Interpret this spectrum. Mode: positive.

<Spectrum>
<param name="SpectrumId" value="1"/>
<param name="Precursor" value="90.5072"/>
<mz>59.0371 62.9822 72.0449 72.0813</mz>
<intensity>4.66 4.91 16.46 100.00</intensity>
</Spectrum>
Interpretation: No confident match or formula. RT = 572 s

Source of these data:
Instrument: Q Exactive Plus
This injection: run type: blank; method: C18 reverse phase, positive mode, Q Exactive Plus
Study: Universtiy of Oklahoma USA soils 2019
Tags: soil, citizen science
MassIVE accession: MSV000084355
